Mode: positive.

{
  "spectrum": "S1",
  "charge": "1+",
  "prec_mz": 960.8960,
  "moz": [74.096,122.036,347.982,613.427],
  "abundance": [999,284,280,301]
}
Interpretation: Tentative composition C61H118NO6+. Likely class: Glycerolipids.

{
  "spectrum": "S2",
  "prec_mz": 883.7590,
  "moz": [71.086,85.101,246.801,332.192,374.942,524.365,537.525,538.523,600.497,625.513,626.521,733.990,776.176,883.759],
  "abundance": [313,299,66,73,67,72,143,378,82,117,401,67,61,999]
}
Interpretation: Formula: undetermined. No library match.

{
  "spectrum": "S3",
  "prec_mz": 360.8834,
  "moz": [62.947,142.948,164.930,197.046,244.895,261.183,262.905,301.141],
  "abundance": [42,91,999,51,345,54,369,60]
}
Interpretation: Reads as inorganic or metal-containing ion.

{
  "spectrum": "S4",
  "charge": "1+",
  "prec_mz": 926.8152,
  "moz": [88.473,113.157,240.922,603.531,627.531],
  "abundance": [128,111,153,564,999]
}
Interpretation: Main product ions: 627.531 C41H71O4+, 603.531 C39H71O4+. Ion C59H108NO6+, likely [M+NH4]+ of C59H104O6; structure open. Likely class: Glycerolipids.

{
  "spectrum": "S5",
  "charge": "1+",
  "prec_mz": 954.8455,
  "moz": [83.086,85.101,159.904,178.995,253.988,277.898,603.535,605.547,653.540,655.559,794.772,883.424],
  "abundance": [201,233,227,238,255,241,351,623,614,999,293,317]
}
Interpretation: Assigned ions: 794.772 C54H100NO2+, 605.547 C39H73O4+, 603.535 C39H71O4+, 85.101 C6H13+, 83.086 C6H11+. The ion is C61H112NO6+.

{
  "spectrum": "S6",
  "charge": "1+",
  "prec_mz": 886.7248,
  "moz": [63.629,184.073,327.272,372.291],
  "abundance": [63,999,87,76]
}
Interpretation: Ion C51H101NO8P+, likely [M+H]+ of C51H100NO8P; structure open. Likely class: Glycerophospholipids.

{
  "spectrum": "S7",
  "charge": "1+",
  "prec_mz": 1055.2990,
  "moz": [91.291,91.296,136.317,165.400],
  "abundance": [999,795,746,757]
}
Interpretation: Reads as siloxane background ion. A better scan would help confirm this.

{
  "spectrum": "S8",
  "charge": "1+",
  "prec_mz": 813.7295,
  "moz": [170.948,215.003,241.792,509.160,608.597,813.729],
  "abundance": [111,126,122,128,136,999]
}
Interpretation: The ion is C51H98NaO5+. Another ion of the same compound would help confirm this.

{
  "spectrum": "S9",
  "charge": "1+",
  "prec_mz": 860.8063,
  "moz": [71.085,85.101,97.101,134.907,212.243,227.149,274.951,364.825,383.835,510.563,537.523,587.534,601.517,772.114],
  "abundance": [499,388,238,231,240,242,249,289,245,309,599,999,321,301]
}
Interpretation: Fragment formulas: 537.523 C35H69O3+, 71.085 C5H11+. Tentative composition C55H106NO5+.

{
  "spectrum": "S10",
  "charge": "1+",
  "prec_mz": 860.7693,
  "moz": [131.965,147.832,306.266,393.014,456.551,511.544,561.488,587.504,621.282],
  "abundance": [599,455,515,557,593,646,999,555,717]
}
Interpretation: Ion C54H102NO6+, likely [M+NH4]+ of C54H98O6; structure open. Some main peaks are unassigned, so the spectrum may be mixed.

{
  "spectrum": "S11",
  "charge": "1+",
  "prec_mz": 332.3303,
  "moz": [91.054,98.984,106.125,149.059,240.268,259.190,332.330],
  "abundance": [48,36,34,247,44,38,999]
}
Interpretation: The ion is C23H42N+.

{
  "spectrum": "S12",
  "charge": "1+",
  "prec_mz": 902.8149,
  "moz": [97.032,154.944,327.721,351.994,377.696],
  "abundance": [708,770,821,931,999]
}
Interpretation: Tentative composition C57H108NO6+. Some main peaks are unassigned, so the spectrum may be mixed.

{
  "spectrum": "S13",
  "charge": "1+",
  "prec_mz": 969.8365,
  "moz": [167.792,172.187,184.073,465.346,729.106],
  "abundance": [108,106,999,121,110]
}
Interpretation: Tentatively the lipid PE O-52:3 (C57H110NO7P, [M+NH4]+).

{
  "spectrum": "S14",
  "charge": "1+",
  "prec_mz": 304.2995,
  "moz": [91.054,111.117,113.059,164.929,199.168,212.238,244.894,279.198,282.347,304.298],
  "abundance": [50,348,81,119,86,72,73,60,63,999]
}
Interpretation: Formula: undetermined. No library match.

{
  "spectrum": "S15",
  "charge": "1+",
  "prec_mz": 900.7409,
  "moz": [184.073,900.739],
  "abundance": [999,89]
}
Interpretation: Likely the lipid PC 44:1 (C52H102NO8P, [M+H]+). A better scan would help confirm this.

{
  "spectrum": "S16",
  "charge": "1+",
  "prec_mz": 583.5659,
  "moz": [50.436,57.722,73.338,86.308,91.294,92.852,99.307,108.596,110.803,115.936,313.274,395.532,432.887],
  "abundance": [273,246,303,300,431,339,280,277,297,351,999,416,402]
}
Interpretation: Tentative composition C37H75O4+. Some main peaks are unassigned, so the spectrum may be mixed.

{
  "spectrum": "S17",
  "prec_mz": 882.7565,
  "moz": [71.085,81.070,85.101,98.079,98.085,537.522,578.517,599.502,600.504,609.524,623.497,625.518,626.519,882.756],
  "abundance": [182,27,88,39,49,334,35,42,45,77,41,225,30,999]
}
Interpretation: Tentative composition C56H100NO6+.

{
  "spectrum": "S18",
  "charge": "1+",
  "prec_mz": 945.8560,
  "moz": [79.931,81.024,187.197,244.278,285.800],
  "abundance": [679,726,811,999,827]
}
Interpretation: Tentative composition C59H113N2O6+. Another ion of the same compound would help confirm this. Some main peaks are unassigned, so the spectrum may be mixed.

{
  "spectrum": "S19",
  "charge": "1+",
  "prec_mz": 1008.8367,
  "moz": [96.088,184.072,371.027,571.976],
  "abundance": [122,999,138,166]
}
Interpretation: Tentatively the lipid PC 52:3 (C60H114NO8P, [M+H]+).

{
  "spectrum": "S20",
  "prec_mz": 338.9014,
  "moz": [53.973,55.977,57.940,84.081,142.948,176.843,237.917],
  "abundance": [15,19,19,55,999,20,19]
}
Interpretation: Reads as inorganic or metal-containing ion.

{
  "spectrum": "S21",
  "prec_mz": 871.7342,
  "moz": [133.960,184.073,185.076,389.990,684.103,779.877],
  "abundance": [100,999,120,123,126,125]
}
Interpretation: Tentative composition C51H101NO7P+.

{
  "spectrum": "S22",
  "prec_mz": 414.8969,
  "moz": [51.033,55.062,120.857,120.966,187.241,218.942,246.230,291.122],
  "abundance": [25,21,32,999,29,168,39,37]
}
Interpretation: Reads as inorganic or metal-containing ion.

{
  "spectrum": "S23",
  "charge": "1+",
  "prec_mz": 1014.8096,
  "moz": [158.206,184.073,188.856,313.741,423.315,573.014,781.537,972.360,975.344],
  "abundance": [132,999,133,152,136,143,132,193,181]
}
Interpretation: Tentative composition C58H113NO10P+.

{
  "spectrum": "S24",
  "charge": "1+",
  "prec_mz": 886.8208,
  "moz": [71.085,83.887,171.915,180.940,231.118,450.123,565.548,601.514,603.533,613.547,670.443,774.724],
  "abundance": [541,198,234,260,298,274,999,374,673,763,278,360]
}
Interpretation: Tentative composition C57H108NO5+. Another ion of the same compound would help confirm this.

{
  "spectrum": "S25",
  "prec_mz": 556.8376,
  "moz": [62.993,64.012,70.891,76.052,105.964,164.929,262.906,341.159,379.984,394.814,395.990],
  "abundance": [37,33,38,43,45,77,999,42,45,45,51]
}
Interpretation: Reads as inorganic or metal-containing ion.

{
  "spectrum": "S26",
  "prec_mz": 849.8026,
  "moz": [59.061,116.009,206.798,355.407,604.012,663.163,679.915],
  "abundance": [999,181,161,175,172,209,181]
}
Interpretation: Tentative composition C53H105N2O5+. Another ion of the same compound would help confirm this.

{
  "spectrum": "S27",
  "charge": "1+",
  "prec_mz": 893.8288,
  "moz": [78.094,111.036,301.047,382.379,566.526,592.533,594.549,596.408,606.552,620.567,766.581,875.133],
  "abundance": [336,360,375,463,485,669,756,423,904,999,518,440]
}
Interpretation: Tentative composition C55H109N2O6+.

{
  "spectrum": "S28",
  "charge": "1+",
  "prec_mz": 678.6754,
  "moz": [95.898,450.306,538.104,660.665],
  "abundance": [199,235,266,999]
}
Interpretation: Precursor loses H2O to 660.665. Ion C44H88NO3+, likely [M+H]+ of C44H87NO3; structure open.

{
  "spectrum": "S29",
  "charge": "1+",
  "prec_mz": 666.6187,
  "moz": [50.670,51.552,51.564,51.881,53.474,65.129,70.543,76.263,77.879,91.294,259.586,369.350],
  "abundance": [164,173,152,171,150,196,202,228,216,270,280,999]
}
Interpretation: The ion is C45H80NO2+. A better scan would help confirm this. Some main peaks are unassigned, so the spectrum may be mixed.

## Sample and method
Organism or sample type: Homo sapiens
MS platform: Thermo Q Exactive Orbitrap
Study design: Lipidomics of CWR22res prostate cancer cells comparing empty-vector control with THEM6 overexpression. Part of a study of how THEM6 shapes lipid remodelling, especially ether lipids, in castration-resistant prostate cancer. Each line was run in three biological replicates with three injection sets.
Sample: extract: butanol-methanol 1:1; material: prostate cancer cells; genotype: THEM6 overexpression; strain: CWR22res; chromatography: Reversed phase; Acquity CSH C18 (100 x 2.1mm, 1.7um)
Project: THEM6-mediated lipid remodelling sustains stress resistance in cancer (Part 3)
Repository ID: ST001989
